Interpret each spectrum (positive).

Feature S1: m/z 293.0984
[[101.065 10] [109.063 9] [C7H9O+] [129.036 9] [132.066 25] [C5H10NO3+] [135.098 10] [160.062 64] [C6H10NO4+] [161.057 16] [C5H9N2O4+] [171.108 9] [188.046 9] [293.097 100] [precursor]]
Interpretation: [M+H]+ of C10H16N2O8; best candidate, uncertain: EDTA, O=C(O)CN(CCN(CC(=O)O)CC(=O)O)CC(=O)O. Class: Carboxylic acids and derivatives. Estimated probability 0.61. It comes off at 51 s.
Chance of each structure for C10H16N2O8 [M+H]+: EDTA, O=C(O)CN(CCN(CC(=O)O)CC(=O)O)CC(=O)O 61%; other 39%

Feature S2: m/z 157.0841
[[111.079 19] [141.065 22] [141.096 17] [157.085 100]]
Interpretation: Best ion formula, uncertain: C6H14NaO3+. Another ion of the same compound would help confirm this. It comes off at 53 s.

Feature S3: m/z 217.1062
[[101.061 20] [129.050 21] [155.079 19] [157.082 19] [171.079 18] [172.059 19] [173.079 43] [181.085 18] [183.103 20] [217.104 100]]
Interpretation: Losses from the precursor: 2 H2O to 181.085. It comes off at 54 s.

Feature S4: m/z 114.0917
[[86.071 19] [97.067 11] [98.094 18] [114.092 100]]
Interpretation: Best ion formula, uncertain: C6H12NO+. It comes off at 56 s.

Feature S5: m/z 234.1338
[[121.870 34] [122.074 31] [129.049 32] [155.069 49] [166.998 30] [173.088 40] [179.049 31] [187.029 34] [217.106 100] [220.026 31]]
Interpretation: Best ion formula, uncertain: C10H20NO5+. Much of the strong signal is not assigned to this ion. It comes off at 60 s.

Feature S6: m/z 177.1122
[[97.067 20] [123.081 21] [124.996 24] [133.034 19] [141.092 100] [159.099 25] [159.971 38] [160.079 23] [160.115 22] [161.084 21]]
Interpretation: Likely formula C8H16O4 ([M+H]+, ion C8H17O4+). Much of the strong signal is not assigned to this ion. It comes off at 61 s.

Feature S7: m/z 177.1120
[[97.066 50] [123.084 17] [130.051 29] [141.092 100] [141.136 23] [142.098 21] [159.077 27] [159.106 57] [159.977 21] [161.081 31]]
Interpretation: Likely formula C8H16O4 ([M+H]+, ion C8H17O4+). It comes off at 64 s.

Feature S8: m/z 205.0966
[[95.049 9] [C6H7O+] [111.081 9] [C7H11O+] [123.080 10] [C8H11O+] [126.029 13] [146.060 27] [C9H8NO+] [160.100 9] [186.112 10] [187.099 11] [188.071 100] [C11H10NO2+] [205.098 36] [precursor]]
Interpretation: Likely formula C11H12N2O2 ([M+H]+, ion C11H13N2O2+). Estimated probability 0.83. It comes off at 64 s.

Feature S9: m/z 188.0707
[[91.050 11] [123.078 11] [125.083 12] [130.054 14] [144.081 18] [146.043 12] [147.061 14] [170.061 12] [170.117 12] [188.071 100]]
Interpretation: Best ion formula, uncertain: C11H10NO2+. It comes off at 65 s.

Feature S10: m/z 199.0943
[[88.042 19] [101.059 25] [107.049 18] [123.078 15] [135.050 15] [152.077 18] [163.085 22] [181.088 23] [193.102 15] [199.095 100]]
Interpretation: Best ion formula, uncertain: C8H16NaO4+. Another ion of the same compound would help confirm this. It comes off at 67 s.

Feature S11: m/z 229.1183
[[84.060 23] [105.035 26] [C7H5O+] [118.086 100] [C5H12NO2+] [135.082 23] [167.078 24] [183.114 73] [C9H15N2O2+] [184.119 52] [185.117 25] [211.097 28] [229.120 65] [precursor]]
Interpretation: Likely formula C10H16N2O4 ([M+H]+, ion C10H17N2O4+). A better scan would help confirm this. Estimated probability 0.85. It comes off at 69 s.
Chance of each structure for C10H16N2O4 [M+H]+: Pyroglutamylvaline, CC(C)C(NC(=O)C1CCC(=O)N1)C(=O)O 25%; other 75%

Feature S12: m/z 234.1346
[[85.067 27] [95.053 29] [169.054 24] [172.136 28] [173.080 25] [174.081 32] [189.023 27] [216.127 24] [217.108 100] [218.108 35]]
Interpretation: Losses from the precursor: NH3 to 217.108. It comes off at 70 s.

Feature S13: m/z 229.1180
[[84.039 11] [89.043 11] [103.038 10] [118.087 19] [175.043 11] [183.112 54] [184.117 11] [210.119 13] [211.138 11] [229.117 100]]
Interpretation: Ion formula C10H17N2O4+; adduct and structure open. A better scan would help confirm this. It comes off at 72 s.

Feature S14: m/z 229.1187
[[84.049 34] [115.088 32] [C5H11N2O+] [116.071 32] [C5H10NO2+] [131.071 30] [C6H11O3+] [138.096 29] [149.057 50] [C4H9N2O4+] [183.113 97] [C9H15N2O2+] [184.115 31] [199.075 34] [229.117 100] [precursor]]
Interpretation: Likely formula C10H16N2O4 ([M+H]+, ion C10H17N2O4+). Estimated probability 0.81. It comes off at 74 s.
Chance of each structure for C10H16N2O4 [M+H]+: Pyroglutamylvaline, CC(C)C(NC(=O)C1CCC(=O)N1)C(=O)O 41%; other 59%

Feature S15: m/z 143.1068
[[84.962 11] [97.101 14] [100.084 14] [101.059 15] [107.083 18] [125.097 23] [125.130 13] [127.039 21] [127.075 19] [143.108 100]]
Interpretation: Likely formula C8H14O2 ([M+H]+, ion C8H15O2+). It comes off at 75 s.

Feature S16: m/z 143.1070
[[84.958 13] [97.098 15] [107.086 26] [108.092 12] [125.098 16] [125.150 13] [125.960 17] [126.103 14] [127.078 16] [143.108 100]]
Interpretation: Likely formula C8H14O2 ([M+H]+, ion C8H15O2+). It comes off at 77 s.

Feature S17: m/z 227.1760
[[95.084 9] [C7H11+] [114.092 100] [C6H12NO+] [115.096 10] [116.070 5] [C5H10NO2+] [127.080 6] [127.109 5] [154.092 7] [179.044 6] [183.110 9] [227.172 10]]
Interpretation: Ion formula C12H23N2O2+; adduct and structure open. A better scan would help confirm this. Estimated probability 0.97. It comes off at 81 s.

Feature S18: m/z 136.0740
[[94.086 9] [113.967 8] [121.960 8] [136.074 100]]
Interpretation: Best ion formula, uncertain: C6H11NNaO+. A better scan would help confirm this. It comes off at 82 s.

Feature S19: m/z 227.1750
[[79.053 3] [114.091 100] [C6H12NO+] [115.095 7] [118.087 7] [C5H12NO2+] [145.100 5] [C11H13+] [147.076 4] [162.038 5] [183.088 4] [183.114 6] [C9H15N2O2+] [227.172 4]]
Interpretation: Ion formula C12H23N2O2+; adduct and structure open. A better scan would help confirm this. Estimated probability 0.97. It comes off at 82 s.

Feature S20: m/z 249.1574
[[80.058 11] [136.074 100] [C6H11NNaO+] [139.054 9] [147.016 11] [154.083 15] [C6H13NNaO2+] [177.164 13] [197.121 12] [215.144 11] [217.132 10] [C11H18N2NaO+] [233.033 16]]
Interpretation: Ion formula C12H22N2NaO2+; adduct and structure open. A better scan would help confirm this. Estimated probability 0.98. It comes off at 83 s.

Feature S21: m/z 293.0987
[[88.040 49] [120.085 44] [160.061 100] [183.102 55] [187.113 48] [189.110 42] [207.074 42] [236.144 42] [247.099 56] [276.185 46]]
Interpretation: Fragments with one fitting formula: 88.040 C3H6NO2+. It comes off at 83 s.

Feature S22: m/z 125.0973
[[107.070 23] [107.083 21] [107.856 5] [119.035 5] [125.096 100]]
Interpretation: Best ion formula, uncertain: C8H13O+. A better scan would help confirm this. It comes off at 87 s.

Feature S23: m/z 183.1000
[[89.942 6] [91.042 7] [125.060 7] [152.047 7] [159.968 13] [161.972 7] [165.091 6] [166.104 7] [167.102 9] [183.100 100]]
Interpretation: Best ion formula, uncertain: C8H16NaO3+. A better scan would help confirm this. It comes off at 95 s.

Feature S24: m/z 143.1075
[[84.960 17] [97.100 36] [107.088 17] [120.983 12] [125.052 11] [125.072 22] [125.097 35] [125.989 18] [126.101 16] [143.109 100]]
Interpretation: Losses from the precursor: H2O to 125.097. It comes off at 95 s.

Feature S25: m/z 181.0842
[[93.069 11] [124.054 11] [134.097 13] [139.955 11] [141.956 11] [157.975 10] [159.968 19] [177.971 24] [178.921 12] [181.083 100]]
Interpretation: Likely inorganic or metal-containing ion. A better scan would help confirm this. Estimated probability 0.75. It comes off at 98 s.

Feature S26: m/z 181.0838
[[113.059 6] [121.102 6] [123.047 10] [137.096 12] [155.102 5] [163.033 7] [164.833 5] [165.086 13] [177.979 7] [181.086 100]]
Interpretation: Best ion formula, uncertain: C8H14NaO3+. Another ion of the same compound would help confirm this. It comes off at 101 s.

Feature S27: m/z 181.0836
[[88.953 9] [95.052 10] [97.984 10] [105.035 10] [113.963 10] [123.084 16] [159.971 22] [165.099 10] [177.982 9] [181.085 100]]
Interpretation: Best ion formula, uncertain: C8H14NaO3+. Another ion of the same compound would help confirm this. It comes off at 102 s.

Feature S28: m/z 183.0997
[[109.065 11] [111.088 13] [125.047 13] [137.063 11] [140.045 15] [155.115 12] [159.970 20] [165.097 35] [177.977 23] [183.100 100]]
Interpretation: Ion formula C10H15O3+; adduct and structure open. A better scan would help confirm this. It comes off at 104 s.

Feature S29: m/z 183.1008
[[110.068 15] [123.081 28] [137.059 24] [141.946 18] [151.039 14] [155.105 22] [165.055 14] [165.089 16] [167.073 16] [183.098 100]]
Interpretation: Losses from the precursor: H2O to 165.089, C2H6O to 137.059, C2H4O2 to 123.081. It comes off at 111 s.

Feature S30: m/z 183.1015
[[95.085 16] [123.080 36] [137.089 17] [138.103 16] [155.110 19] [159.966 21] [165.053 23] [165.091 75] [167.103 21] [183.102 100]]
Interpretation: Likely formula C10H14O3 ([M+H]+, ion C10H15O3+). It comes off at 113 s.

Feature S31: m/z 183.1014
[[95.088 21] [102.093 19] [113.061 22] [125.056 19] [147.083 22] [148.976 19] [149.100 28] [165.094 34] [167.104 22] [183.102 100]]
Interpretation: Best ion formula, uncertain: C10H15O3+. Much of the strong signal is not assigned to this ion. It comes off at 115 s.

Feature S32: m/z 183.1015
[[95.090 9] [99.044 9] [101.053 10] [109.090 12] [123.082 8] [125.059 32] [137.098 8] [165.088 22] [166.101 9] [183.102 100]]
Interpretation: Likely formula C10H14O3 ([M+H]+, ion C10H15O3+). It comes off at 116 s.

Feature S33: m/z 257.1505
[[83.086 6] [C6H11+] [101.072 9] [C4H9N2O+] [111.081 80] [C7H11O+] [128.107 14] [C7H14NO+] [129.067 30] [C5H9N2O2+] [130.051 53] [C5H8NO3+] [147.077 40] [C5H11N2O3+] [239.139 11] [C12H19N2O3+] [240.123 17] [C12H18NO4+] [257.150 100] [precursor]]
Interpretation: Likely formula C12H20N2O4 ([M+H]+, ion C12H21N2O4+). Class: Carboxylic acids and derivatives. Estimated probability 0.71. It comes off at 117 s.
Chance of each structure for C12H20N2O4 [M+H]+: N(2)-[(2E)-3-methylhex-2-enoyl]-glutamine, CCCC(C)=CC(=O)NC(CCC(N)=O)C(=O)O 17%; 5-amino-2-(hept-2-enoylamino)-5-oxopentanoic acid, CCCCC=CC(=O)NC(CCC(N)=O)C(=O)O (in silico) 6%; other 77%

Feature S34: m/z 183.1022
[[101.063 15] [123.081 16] [C8H11O+] [123.137 15] [125.060 35] [C7H9O2+] [137.096 18] [C9H13O+] [138.106 13] [156.106 16] [165.093 40] [C10H13O2+] [167.106 29] [183.101 100] [precursor]]
Interpretation: Likely formula C10H14O3 ([M+H]+, ion C10H15O3+). Estimated probability 0.86. It comes off at 117 s.

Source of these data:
Species: Homo sapiens
Mass spectrometer: maXis
Study design: Healthy volunteers wore silver-threaded (X-Static) and non-silver T-shirts in alternating phases over about 11 weeks. Skin swabs from armpits, chest and back, plus shirt swabs, were profiled by LC-MS/MS to see how silver clothing changes skin chemistry and microbiome.
Preparation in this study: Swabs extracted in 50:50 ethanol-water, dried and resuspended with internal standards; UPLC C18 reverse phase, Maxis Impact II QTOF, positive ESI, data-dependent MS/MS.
Run details: method: reverse phase C18, positive ESI, Maxis Impact II; time: Week 10; clinical group: healthy; material: skin swab, armpit
Data set: Lululemon clothes study
Tags: clothes, beauty
